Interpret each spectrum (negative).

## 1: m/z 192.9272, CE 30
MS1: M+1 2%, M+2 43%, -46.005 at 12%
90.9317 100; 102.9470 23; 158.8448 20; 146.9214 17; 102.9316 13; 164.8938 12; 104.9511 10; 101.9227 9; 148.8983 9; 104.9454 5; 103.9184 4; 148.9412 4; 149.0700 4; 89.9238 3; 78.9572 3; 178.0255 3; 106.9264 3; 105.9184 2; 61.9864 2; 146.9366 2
Likely inorganic or metal-containing ion. Estimated probability 0.80. It comes off at 875 s.

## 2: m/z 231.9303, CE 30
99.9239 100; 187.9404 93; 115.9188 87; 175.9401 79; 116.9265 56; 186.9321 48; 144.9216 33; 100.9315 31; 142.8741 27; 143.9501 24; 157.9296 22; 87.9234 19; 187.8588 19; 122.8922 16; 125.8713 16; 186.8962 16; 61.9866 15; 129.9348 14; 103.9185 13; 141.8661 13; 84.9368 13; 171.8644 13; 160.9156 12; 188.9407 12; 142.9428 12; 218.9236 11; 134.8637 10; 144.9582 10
Likely inorganic or metal-containing ion. Estimated probability 0.80. It comes off at 873 s.

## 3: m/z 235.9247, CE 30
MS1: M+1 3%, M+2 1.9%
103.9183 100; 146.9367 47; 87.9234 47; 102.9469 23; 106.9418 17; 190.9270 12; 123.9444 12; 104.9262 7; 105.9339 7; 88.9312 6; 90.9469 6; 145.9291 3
Likely inorganic or metal-containing ion. Estimated probability 0.80. It comes off at 873 s.

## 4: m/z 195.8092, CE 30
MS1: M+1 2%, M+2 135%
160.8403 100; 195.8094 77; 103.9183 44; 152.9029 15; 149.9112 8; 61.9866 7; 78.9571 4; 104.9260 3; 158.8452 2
Likely inorganic or metal-containing ion. Estimated probability 0.80. It comes off at 872 s.

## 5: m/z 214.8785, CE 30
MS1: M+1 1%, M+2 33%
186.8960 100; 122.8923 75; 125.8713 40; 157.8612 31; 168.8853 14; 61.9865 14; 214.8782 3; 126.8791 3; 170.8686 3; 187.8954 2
Likely inorganic or metal-containing ion. Estimated probability 0.80. It comes off at 874 s.

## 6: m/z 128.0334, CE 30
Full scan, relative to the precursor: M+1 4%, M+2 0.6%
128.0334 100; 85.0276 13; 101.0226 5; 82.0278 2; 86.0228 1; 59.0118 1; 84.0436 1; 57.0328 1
Precursor loses HCN to 101.0226, HNCO to 85.0276, CH2O2 to 82.0278. It comes off at 871 s.

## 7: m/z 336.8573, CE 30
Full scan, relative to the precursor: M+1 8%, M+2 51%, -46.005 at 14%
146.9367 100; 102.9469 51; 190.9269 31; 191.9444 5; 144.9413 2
Likely inorganic or metal-containing ion. Estimated probability 0.80. It comes off at 873 s.

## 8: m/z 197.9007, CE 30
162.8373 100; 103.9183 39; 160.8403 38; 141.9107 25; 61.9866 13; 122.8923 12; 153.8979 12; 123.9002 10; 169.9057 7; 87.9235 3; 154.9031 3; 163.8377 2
Likely inorganic or metal-containing ion. Estimated probability 0.80. The spectrum may be mixed. It comes off at 871 s.

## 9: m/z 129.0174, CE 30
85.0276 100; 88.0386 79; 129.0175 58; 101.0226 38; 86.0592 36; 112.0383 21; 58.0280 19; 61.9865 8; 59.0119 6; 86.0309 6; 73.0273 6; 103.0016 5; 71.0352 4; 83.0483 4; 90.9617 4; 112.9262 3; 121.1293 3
Precursor loses CO to 101.0226, CO2 to 85.0276. The spectrum may be mixed. It comes off at 874 s.

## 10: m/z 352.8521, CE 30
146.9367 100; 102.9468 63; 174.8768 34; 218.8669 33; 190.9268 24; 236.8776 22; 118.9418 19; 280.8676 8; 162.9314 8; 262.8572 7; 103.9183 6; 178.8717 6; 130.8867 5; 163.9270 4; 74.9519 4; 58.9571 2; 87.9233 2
Likely inorganic or metal-containing ion. Estimated probability 0.80. It comes off at 875 s.

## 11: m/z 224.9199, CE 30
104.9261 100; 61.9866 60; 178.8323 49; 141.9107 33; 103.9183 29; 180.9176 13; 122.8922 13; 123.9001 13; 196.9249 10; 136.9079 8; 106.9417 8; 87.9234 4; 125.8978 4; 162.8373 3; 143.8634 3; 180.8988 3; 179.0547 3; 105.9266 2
Likely inorganic or metal-containing ion. Estimated probability 0.80. The spectrum may be mixed. It comes off at 873 s.

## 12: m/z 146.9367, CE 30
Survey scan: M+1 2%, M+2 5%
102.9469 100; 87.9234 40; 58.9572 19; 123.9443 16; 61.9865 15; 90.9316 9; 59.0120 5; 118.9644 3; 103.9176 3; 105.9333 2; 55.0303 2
Likely inorganic or metal-containing ion. Estimated probability 0.80. It comes off at 872 s.

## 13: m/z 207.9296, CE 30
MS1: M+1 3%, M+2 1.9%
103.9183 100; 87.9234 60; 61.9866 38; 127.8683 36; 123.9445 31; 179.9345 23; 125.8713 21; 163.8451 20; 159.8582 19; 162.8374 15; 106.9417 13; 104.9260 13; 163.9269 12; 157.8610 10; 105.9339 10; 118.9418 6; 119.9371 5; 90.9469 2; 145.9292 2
Likely inorganic or metal-containing ion. Estimated probability 0.80. It comes off at 871 s.

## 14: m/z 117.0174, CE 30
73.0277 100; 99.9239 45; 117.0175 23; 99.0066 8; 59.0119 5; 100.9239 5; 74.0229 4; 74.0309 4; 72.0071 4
Likely inorganic or metal-containing ion. This scan alone may not settle the call. Estimated probability 0.78. The spectrum may be mixed. It comes off at 875 s.

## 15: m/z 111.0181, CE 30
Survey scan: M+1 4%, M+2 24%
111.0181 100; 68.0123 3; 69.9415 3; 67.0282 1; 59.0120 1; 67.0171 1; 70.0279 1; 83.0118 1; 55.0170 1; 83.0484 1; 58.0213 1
Precursor loses HNCO to 68.0123, CO2 to 67.0282. It comes off at 874 s.

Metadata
Sample origin: Homo sapiens
Study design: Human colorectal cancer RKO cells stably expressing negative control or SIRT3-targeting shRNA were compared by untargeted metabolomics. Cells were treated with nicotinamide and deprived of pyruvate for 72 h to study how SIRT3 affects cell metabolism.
Method: negative mode, HSS T3 reversed phase
Strain: RKO
Treatment: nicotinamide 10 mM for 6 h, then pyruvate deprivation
Material: colorectal cancer cells
Genotype: SIRT3 knockdown (shSIRT3)
Time: 72 h pyruvate deprivation
Study: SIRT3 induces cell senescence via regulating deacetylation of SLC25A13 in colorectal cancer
